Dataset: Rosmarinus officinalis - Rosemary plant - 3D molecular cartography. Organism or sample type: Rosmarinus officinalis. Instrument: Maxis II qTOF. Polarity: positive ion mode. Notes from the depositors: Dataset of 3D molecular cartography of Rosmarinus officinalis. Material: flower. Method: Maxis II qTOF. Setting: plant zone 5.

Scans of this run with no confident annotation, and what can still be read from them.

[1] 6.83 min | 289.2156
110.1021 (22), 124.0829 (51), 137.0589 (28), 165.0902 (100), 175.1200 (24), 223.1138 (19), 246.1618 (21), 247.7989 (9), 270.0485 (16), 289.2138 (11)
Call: Ion C19H29O2+, likely [M+H]+ of C19H28O2; structure open. A better scan would help confirm this.
Peak formulas, by exact mass: m/z 289.2138 precursor; m/z 165.0902 C10H13O2+; m/z 137.0589 C8H9O2+
Ranked candidates for C19H28O2 [M+H]+: Cannabigerovarin, CCCc1cc(O)c(CC=C(C)CCC=C(C)C)c(O)c1 0.21; CC(C)=CCCC1(C)CCc2c(C)c(O)c(C)c(C)c2O1 0.06; COc1cc(CC=C(C)CCC=C(C)C)c(OC)cc1C 0.04; none of these 0.69

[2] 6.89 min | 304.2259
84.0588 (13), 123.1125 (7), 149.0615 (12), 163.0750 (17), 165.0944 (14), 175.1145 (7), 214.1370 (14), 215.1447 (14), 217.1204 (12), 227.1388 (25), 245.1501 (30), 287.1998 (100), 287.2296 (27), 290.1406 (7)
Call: Best ion formula, uncertain: C19H30NO2+.

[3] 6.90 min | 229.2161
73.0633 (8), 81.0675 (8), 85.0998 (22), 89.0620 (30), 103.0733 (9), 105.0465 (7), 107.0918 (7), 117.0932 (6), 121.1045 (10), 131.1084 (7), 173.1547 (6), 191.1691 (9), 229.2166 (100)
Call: Ion C14H29O2+, likely [M+H]+ of C14H28O2; structure open.

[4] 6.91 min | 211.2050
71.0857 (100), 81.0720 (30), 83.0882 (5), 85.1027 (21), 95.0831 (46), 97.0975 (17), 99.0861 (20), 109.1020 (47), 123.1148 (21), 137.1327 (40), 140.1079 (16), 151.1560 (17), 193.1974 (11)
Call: Ion formula C14H27O+; adduct and structure open. A better scan would help confirm this.

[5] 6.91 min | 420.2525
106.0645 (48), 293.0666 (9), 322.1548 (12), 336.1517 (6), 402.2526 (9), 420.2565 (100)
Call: Candidate ion formulas, none certain: C27H34NO3+, score 0.23.

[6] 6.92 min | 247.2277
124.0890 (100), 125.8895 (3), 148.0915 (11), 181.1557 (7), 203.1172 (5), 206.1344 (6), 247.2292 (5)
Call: Best ion formula, uncertain: C14H31O3+. Another ion of the same compound would help confirm this.

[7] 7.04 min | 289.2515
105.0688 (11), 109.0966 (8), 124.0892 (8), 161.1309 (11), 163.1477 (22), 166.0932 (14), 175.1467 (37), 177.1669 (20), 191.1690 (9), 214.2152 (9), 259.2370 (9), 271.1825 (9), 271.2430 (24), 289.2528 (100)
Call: Ion C20H33O+, likely [M+H]+ of C20H32O; structure open.
Peak formulas, by exact mass: m/z 289.2528 precursor; m/z 271.2430 C20H31+; m/z 175.1467 C13H19+; m/z 163.1477 C12H19+; m/z 161.1309 C12H17+; m/z 105.0688 C8H9+

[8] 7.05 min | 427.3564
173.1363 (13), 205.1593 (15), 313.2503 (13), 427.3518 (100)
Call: Best ion formula, uncertain: C29H47O2+.
Peak formulas, by exact mass: m/z 427.3518 precursor; m/z 313.2503 C22H33O+; m/z 205.1593 C14H21O+

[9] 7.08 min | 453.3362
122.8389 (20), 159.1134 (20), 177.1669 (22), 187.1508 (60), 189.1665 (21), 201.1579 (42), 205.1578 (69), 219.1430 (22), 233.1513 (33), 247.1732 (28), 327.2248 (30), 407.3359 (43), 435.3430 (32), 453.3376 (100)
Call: Best ion formula, uncertain: C30H45O3+. Some main peaks are unassigned, so the spectrum may be mixed.

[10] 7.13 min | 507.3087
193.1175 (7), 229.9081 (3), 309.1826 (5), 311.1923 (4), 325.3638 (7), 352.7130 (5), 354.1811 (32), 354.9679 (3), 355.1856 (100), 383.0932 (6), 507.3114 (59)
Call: Ion C30H44NaO5+, likely [M+Na]+ of C30H44O5; structure open. A better scan would help confirm this.
Peak formulas, by exact mass: m/z 507.3114 precursor; m/z 355.1856 C20H28NaO4+; m/z 193.1175 C10H18NaO2+

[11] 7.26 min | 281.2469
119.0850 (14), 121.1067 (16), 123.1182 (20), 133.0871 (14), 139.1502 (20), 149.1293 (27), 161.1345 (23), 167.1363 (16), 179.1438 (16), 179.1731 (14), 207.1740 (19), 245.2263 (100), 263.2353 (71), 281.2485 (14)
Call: Ion C18H33O2+, likely [M+H]+ of C18H32O2; structure open.
Peak formulas, by exact mass: m/z 281.2485 precursor; m/z 263.2353 C18H31O+; m/z 245.2263 C18H29+; m/z 207.1740 C14H23O+; m/z 179.1438 C12H19O+; m/z 119.0850 C9H11+

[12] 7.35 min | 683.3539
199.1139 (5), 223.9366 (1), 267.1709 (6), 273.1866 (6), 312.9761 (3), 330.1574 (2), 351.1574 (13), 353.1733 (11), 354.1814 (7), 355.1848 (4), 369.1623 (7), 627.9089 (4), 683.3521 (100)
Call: Best ion formula, uncertain: C40H52NaO8+.
Peak formulas, by exact mass: m/z 683.3521 precursor; m/z 355.1848 C20H28NaO4+; m/z 273.1866 C18H25O2+; m/z 267.1709 C17H24NaO+

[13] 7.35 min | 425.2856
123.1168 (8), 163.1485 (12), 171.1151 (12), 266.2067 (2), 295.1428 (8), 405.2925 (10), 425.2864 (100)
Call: Best ion formula, uncertain: C22H42NaO6+. Another ion of the same compound would help confirm this.
Peak formulas, by exact mass: m/z 425.2864 precursor; m/z 163.1485 C12H19+; m/z 123.1168 C9H15+

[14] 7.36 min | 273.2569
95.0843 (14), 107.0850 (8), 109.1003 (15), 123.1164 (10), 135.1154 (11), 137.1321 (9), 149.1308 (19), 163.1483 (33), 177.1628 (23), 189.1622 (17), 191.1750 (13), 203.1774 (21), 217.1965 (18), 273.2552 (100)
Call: Ion formula C20H33+; adduct and structure open. A better scan would help confirm this.
Peak formulas, by exact mass: m/z 273.2552 precursor; m/z 217.1965 C16H25+; m/z 203.1774 C15H23+; m/z 189.1622 C14H21+; m/z 177.1628 C13H21+; m/z 163.1483 C12H19+; m/z 149.1308 C11H17+; m/z 137.1321 C10H17+; m/z 135.1154 C10H15+; m/z 123.1164 C9H15+; m/z 109.1003 C8H13+; m/z 107.0850 C8H11+; m/z 95.0843 C7H11+

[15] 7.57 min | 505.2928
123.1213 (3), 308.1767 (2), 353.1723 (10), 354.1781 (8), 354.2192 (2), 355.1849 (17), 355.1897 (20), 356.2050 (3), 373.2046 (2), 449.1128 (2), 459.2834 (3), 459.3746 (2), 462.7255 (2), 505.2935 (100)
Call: Candidate ion formulas, none certain: C27H41N2O7+, score 0.25; C24H45N2O7S+, score 0.13. Mass differences fit CH2O2 to 459.2834.

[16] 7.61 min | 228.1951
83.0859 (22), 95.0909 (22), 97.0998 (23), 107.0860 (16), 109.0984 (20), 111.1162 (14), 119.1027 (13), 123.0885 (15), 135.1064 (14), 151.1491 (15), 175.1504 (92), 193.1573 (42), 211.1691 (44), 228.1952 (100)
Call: Ion formula C13H26NO2+; adduct and structure open. A better scan would help confirm this.

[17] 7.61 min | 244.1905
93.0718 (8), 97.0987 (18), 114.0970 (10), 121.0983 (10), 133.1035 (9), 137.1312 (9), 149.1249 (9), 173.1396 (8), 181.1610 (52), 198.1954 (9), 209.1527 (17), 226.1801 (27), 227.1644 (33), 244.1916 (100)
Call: Ion formula C13H26NO3+; adduct and structure open.

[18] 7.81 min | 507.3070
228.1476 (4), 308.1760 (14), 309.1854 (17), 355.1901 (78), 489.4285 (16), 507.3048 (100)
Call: Best ion formula, uncertain: C30H44NaO5+.
Peak formulas, by exact mass: m/z 507.3048 precursor; m/z 309.1854 C21H25O2+

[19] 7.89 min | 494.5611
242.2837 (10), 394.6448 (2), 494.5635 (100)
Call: Best ion formula, uncertain: C34H72N+. A better scan would help confirm this.
Peak formulas, by exact mass: m/z 494.5635 precursor; m/z 242.2837 C16H36N+

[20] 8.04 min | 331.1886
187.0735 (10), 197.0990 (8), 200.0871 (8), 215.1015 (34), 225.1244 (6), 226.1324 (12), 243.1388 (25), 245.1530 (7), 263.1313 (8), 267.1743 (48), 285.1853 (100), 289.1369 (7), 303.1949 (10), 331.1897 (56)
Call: [M+H]+ of C20H26O4; best candidate, uncertain: Carnosol, CC(C)c1cc2c(c(O)c1O)C13CCCC(C)(C)C1CC2OC3=O. Class: Prenol lipids.
Peak formulas, by exact mass: m/z 331.1897 precursor; m/z 303.1949 C19H27O3+; m/z 285.1853 C19H25O2+; m/z 267.1743 C19H23O+; m/z 245.1530 C16H21O2+; m/z 243.1388 C16H19O2+; m/z 187.0735 C12H11O2+
Ranked candidates for C20H26O4 [M+H]+: Carnosol, CC(C)c1cc2c(c(O)c1O)C13CCCC(C)(C)C1CC2OC3=O 0.56; CC(C)c1cc(O)c2c(c1O)C1CC3C(C)(C)CCCC23C(=O)O1 0.10; none of these 0.34

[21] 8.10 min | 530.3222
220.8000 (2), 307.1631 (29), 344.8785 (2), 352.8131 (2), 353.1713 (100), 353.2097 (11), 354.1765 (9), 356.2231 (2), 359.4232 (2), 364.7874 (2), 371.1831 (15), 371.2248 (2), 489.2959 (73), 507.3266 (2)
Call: Candidate ion formulas, none certain: C25H50NNaO7P+, score 0.09.

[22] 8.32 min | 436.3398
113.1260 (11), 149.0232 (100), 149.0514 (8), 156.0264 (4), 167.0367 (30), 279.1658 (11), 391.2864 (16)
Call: Ion C26H46NO4+, likely [M+NH4]+ of C26H42O4; structure open. Class: Benzene and substituted derivatives.
Peak formulas, by exact mass: m/z 391.2864 C24H39O4+; m/z 149.0232 C8H5O3+

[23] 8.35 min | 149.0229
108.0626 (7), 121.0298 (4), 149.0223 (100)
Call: Ion formula C8H5O3+; adduct and structure open. A better scan would help confirm this.

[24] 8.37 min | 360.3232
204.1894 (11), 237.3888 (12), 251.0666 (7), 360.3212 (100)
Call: Ion formula C22H43NNaO+; adduct and structure open. Another ion of the same compound would help confirm this.

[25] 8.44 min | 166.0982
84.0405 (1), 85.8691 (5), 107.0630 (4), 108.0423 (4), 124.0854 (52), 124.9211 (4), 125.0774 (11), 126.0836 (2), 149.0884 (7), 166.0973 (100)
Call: Best ion formula, uncertain: C8H12N3O+. A better scan would help confirm this.
Peak formulas, by exact mass: m/z 166.0973 precursor; m/z 124.0854 C6H10N3+
Ranked candidates for C8H11N3O [M+H]+: N-(2,5-dimethylpyrimidin-4-yl)acetamide, CC(=O)Nc1nc(C)ncc1C (in silico) 0.04; N-(2,6-dimethylpyrimidin-4-yl)acetamide, CC(=O)Nc1cc(C)nc(C)n1 (in silico) 0.03; N-(4,6-dimethylpyrimidin-2-yl)acetamide, CC(=O)Nc1nc(C)cc(C)n1 0.03; none of these 0.90

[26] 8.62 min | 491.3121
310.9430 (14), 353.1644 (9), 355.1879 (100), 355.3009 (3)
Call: Best ion formula, uncertain: C30H44NaO4+. Class: Prenol lipids.

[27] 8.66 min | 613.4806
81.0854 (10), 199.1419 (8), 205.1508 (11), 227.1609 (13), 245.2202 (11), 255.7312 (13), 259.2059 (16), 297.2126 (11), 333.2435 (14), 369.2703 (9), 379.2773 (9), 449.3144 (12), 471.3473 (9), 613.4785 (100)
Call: Ion formula C39H65O5+; adduct and structure open. A better scan would help confirm this.

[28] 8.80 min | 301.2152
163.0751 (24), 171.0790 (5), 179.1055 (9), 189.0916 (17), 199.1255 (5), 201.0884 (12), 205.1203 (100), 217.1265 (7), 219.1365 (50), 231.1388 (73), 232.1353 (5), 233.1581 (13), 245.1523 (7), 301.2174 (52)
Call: Best ion formula, uncertain: C20H29O2+.
Peak formulas, by exact mass: m/z 301.2174 precursor; m/z 245.1523 C16H21O2+; m/z 231.1388 C15H19O2+; m/z 219.1365 C14H19O2+; m/z 205.1203 C13H17O2+; m/z 189.0916 C12H13O2+; m/z 179.1055 C11H15O2+; m/z 171.0790 C12H11O+; m/z 163.0751 C10H11O2+

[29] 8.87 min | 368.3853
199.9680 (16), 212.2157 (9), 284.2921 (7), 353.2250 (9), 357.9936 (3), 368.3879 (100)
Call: Best ion formula, uncertain: C24H50NO+. A better scan would help confirm this.

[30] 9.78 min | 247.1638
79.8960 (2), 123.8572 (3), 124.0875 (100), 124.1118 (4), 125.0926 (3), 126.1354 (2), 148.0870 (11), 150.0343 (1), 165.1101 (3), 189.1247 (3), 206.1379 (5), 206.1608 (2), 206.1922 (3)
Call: Best ion formula, uncertain: C12H19N6+.
Peak formulas, by exact mass: m/z 206.1379 C10H16N5+; m/z 148.0870 C8H10N3+; m/z 124.0875 C6H10N3+

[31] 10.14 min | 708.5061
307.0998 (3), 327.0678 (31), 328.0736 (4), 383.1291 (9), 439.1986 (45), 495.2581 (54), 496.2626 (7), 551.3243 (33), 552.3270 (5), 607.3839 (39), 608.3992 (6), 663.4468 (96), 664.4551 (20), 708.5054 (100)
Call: Candidate ion formulas, none certain: C40H70NO9+, score 0.27. Mass differences fit C2H7N to 663.4468.
